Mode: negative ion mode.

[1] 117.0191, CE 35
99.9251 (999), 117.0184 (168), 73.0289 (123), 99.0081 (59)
The ion is C4H5O4-. The spectrum may be mixed. Eluted at 121 s.

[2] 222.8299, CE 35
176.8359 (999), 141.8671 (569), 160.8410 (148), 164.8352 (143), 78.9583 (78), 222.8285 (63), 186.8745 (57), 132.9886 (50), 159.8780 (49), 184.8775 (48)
Likely inorganic or metal-containing ion. Eluted at 118 s.

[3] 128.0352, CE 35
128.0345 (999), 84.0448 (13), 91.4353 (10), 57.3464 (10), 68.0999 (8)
The ion is C5H6NO3-. A better scan would help confirm this. Eluted at 119 s.

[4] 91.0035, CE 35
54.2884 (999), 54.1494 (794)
Ion formula probably C2H3O4-. A better scan would help confirm this. Some main peaks are unassigned, so the spectrum may be mixed. Eluted at 117 s.

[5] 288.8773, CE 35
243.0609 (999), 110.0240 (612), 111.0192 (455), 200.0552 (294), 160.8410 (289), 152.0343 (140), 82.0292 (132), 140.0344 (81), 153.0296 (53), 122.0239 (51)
Likely inorganic or metal-containing ion. A better scan would help confirm this. The spectrum may be mixed. Eluted at 119 s.

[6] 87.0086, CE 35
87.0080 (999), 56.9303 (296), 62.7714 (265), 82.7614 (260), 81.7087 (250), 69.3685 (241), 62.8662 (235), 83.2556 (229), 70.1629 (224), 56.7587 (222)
Ion formula probably C3H3O3-. Another ion of the same compound would help confirm this. Some main peaks are unassigned, so the spectrum may be mixed. Eluted at 117 s.

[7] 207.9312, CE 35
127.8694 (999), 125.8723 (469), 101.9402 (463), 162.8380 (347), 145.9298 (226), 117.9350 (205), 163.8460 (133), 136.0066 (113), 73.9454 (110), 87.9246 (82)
Likely inorganic or metal-containing ion. The spectrum may be mixed. Eluted at 118 s.

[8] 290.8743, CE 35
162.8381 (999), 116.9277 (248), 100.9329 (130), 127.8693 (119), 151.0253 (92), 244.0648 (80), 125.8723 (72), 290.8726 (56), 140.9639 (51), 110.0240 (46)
Likely inorganic or metal-containing ion. Eluted at 118 s.

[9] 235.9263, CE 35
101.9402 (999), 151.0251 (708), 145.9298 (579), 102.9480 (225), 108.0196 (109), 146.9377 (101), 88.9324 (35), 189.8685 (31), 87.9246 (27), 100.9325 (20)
Likely inorganic or metal-containing ion. Eluted at 118 s.

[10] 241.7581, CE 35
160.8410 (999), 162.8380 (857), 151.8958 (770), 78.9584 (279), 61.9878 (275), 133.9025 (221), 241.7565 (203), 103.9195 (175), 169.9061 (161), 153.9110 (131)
Likely inorganic or metal-containing ion. The spectrum may be mixed. Eluted at 117 s.

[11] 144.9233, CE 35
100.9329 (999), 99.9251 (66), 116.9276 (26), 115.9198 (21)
Likely inorganic or metal-containing ion. Eluted at 122 s.

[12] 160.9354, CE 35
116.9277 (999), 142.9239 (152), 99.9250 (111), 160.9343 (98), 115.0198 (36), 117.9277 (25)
Likely inorganic or metal-containing ion. Eluted at 122 s.

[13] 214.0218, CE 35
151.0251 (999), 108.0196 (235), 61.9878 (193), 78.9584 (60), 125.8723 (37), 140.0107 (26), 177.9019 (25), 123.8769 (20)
The ion is C5H4N5O5-. Eluted at 120 s.

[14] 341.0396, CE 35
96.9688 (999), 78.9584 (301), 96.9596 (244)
Likely inorganic or metal-containing ion. Eluted at 122 s.

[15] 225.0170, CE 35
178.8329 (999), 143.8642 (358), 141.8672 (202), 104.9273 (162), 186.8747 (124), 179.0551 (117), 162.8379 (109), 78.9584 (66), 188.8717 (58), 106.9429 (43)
Likely inorganic or metal-containing ion. The spectrum may be mixed. Eluted at 116 s.

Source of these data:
Organism: Homo sapiens
Acquired on: Thermo Fusion Tribrid Orbitrap
Treatment: none (non-IBD control)
Clinical group: non-IBD control
Material: colon biopsy
Sample metadata: factor: Control; chromatography: Reversed phase; ACQUITY UPLC CSH C18 (100 x 1 mm, 1.7 um); sample source: Biopsy
Dataset: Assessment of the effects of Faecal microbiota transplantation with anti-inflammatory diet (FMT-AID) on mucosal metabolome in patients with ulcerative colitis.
